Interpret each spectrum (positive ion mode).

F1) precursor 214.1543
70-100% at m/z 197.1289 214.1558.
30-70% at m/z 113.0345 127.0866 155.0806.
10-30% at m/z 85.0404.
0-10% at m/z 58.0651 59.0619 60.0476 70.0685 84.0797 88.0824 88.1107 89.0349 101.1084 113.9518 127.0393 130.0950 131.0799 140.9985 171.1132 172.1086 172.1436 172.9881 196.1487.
Best ion formula, uncertain: C10H20N3O2+. Eluted at 3.6 min.
Annotated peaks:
  m/z 85.0404 C3H5N2O+
  m/z 113.0345 C4H5N2O2+
  m/z 127.0866 C6H11N2O+ (C4H9NO lost)
  m/z 155.0806 C7H11N2O2+ (C3H9N lost)
  m/z 172.1086 C7H14N3O2+ (C3H6 lost)
  m/z 172.1436 C8H18N3O+ (C2H2O lost)
  m/z 197.1289 C10H17N2O2+ (NH3 lost)
  m/z 214.1558 C10H20N3O2+ (precursor)

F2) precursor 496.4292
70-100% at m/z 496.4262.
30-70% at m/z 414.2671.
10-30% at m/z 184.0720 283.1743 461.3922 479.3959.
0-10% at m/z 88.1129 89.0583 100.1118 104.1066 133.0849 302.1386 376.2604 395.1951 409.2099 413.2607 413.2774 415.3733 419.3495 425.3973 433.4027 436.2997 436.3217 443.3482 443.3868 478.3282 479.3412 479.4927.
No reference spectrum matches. No confident formula. Precursor loses H2O + NH3 to 461.3922. By mass alone: 100.1118 C6H14N+, 88.1129 C5H14N+. Eluted at 3.6 min.

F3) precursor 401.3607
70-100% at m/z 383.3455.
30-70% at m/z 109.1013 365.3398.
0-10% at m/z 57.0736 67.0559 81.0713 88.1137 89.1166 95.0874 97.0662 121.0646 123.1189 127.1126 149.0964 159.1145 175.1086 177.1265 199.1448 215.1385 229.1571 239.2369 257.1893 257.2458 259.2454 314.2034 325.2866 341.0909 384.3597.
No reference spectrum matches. No confident formula. Precursor loses 2 H2O to 365.3398. By mass alone: 127.1126 C8H15O+, 109.1013 C8H13+. Eluted at 3.6 min.

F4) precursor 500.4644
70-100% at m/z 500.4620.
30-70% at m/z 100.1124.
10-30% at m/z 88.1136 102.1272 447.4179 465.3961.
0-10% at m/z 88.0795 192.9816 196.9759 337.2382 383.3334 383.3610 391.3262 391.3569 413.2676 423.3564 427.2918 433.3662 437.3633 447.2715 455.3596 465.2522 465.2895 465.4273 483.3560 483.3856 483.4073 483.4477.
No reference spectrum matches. No confident formula. Precursor loses H2O + NH3 to 465.4273. By mass alone: 102.1272 C6H16N+, 100.1124 C6H14N+. Eluted at 3.6 min.

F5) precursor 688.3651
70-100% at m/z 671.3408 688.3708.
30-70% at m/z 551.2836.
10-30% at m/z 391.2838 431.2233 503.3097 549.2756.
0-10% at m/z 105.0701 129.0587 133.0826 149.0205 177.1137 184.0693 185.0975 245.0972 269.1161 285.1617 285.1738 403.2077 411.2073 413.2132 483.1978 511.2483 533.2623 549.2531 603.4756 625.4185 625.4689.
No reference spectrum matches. No confident formula. Precursor loses NH3 to 671.3408. By mass alone: 105.0701 C8H9+. Eluted at 3.6 min.

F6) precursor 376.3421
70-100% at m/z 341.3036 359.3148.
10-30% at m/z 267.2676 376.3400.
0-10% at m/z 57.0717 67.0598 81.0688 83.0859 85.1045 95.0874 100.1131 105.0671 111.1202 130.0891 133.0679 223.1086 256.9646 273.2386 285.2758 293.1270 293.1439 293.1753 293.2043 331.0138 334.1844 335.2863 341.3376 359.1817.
A weak lead: MG 18:0, C21H42O4, [M+NH4]+. A better scan would help confirm this. Eluted at 3.7 min.
Annotated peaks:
  m/z 267.2676 C18H35O+
  m/z 341.3036 C21H41O3+ (H2O + NH3 lost)
  m/z 359.3148 C21H43O4+ (NH3 lost)
  m/z 376.3400 C21H46NO4+ (precursor)

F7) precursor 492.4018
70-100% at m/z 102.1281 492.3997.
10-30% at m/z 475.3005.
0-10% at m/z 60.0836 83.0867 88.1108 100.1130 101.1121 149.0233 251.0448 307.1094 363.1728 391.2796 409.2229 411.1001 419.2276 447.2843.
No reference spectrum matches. Tentative formulas, best first: C30H54NO4+, score 0.46. By mass alone: 102.1281 C6H16N+, 100.1130 C6H14N+. Eluted at 3.7 min.

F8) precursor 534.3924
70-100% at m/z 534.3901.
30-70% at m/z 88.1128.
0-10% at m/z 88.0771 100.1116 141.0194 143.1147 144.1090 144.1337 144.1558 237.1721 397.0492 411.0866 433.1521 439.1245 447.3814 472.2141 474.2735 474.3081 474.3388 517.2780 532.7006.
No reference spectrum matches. No confident formula. By mass alone: 100.1116 C6H14N+, 88.1128 C5H14N+. Eluted at 3.7 min.

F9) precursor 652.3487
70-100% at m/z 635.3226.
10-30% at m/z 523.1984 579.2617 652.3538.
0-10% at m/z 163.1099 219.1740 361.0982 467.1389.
Best ion formula, uncertain: C34H56NO7P2+. Eluted at 3.7 min.

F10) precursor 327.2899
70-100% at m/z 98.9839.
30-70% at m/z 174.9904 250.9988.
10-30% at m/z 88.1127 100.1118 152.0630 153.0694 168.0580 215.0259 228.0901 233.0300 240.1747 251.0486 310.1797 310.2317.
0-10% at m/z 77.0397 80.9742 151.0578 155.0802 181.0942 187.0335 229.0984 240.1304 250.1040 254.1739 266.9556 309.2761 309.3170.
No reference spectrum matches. No confident formula. By mass alone: 100.1118 C6H14N+, 88.1127 C5H14N+. Eluted at 3.7 min.

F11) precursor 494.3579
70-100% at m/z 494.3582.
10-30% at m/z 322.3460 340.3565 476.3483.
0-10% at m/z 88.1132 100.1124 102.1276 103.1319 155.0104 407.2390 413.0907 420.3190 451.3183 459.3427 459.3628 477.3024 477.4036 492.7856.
Probably LPE O-20:1, C25H52NO6P, as [M+H]+. Eluted at 3.8 min.
Annotated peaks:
  m/z 100.1124 C6H14N+
  m/z 102.1276 C6H16N+
  m/z 322.3460 C22H44N+
  m/z 340.3565 C22H46NO+
  m/z 476.3483 C25H51NO5P+ (H2O lost)
  m/z 494.3582 C25H53NO6P+ (precursor)

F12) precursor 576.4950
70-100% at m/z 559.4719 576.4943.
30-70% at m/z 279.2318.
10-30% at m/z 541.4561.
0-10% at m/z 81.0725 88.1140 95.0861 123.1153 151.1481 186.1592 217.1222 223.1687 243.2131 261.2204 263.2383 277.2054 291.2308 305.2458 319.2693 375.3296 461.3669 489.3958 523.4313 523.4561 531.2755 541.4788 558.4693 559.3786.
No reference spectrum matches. Tentative formulas, best first: C36H66NO4+, score 0.79. If right, neutral C36H62O4, [M+NH4]+. If C36H66NO4+: peaks explained: 559.4719 C36H63O4+, 279.2318 C18H31O2+. Precursor loses NH3 to 559.4719. Eluted at 3.8 min.

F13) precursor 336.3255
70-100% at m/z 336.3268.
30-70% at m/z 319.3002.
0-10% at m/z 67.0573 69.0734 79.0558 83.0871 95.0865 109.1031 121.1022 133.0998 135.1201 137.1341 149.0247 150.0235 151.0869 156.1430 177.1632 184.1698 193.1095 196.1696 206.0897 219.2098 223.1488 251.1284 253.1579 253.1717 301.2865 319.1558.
Best ion formula, uncertain: C22H42NO+. Eluted at 3.8 min.
Annotated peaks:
  m/z 95.0865 C7H11+
  m/z 121.1022 C9H13+
  m/z 177.1632 C13H21+
  m/z 184.1698 C11H22NO+
  m/z 196.1696 C12H22NO+
  m/z 219.2098 C16H27+
  m/z 319.3002 C22H39O+ (NH3 lost)
  m/z 336.3268 C22H42NO+ (precursor)

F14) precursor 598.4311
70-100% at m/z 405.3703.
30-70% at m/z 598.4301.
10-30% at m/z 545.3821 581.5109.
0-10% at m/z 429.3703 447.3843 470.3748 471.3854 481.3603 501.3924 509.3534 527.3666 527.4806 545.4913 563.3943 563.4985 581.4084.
Ion formula C33H60NO8+; adduct and structure open. A better scan would help confirm this. Eluted at 3.9 min.

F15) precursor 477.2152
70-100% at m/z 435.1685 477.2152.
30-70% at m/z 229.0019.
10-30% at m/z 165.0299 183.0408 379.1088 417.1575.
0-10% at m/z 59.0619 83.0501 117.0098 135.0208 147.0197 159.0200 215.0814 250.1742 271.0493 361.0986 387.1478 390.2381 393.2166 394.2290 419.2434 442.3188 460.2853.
Best ion formula, uncertain: C22H39O7P2+. Eluted at 3.9 min.
Annotated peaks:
  m/z 229.0019 C5H11O6P2+
  m/z 379.1088 C15H25O7P2+ (C7H14 lost)
  m/z 417.1575 C19H31O6P2+ (C3H8O lost)
  m/z 435.1685 C19H33O7P2+ (C3H6 lost)
  m/z 477.2152 C22H39O7P2+ (precursor)

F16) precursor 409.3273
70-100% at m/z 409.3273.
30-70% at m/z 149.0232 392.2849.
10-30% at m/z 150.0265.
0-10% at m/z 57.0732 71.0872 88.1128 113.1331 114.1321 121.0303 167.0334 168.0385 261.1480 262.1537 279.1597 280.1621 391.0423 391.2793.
Best ion formula, uncertain: C23H46NaO4+. Another ion of the same compound would help confirm this. Eluted at 4.0 min.

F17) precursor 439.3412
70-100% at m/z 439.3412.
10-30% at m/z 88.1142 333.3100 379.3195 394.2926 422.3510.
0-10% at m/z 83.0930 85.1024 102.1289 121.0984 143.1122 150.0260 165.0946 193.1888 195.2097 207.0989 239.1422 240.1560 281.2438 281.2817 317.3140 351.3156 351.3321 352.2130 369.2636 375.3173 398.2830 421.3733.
Best ion formula, uncertain: C26H47O5+. A better scan would help confirm this. Eluted at 4.0 min.

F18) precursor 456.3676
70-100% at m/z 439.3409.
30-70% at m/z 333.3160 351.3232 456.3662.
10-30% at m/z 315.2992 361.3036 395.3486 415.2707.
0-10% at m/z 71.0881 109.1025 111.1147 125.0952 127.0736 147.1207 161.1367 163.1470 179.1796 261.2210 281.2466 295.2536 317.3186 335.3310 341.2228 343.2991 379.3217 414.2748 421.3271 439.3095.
Ion C26H50NO5+, likely [M+NH4]+ of C26H46O5; structure open. A better scan would help confirm this. Eluted at 4.0 min.
Possible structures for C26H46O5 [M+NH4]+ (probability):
  CCCCCCCCCCCCCCCCCC=C1CC(CO)(COC(C)=O)OC1=O 21%
  something else 79%
Annotated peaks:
  m/z 281.2466 C18H33O2+
  m/z 317.3186 C23H41+
  m/z 333.3160 C23H41O+
  m/z 335.3310 C23H43O+
  m/z 379.3217 C24H43O3+ (C2H7NO2 lost)
  m/z 439.3409 C26H47O5+ (NH3 lost)
  m/z 456.3662 C26H50NO5+ (precursor)

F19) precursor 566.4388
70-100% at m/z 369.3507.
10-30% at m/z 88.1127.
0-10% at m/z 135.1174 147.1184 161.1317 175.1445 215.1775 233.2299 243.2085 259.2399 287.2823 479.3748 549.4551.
[M+NH4]+ of C33H56O6; a weak lead is cholesteryl galactoside, CC(C)CCCC(C)C1CCC2C3CC=C4CC(OC5OC(CO)C(O)C(O)C5O)CCC4(C)C3CCC12C or something close to it. Eluted at 4.1 min.
Possible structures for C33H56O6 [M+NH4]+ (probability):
  cholesteryl galactoside, CC(C)CCCC(C)C1CCC2C3CC=C4CC(OC5OC(CO)C(O)C(O)C5O)CCC4(C)C3CCC12C 66%
  something else 34%
Annotated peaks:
  m/z 369.3507 C27H45+
  m/z 479.3748 C29H51O5+ (C4H9NO lost)

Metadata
Organism: Homo sapiens
Method: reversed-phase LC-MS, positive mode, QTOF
Treatment: rest
Material: plasma
Clinical group: scleroderma, low risk of PAH
Project: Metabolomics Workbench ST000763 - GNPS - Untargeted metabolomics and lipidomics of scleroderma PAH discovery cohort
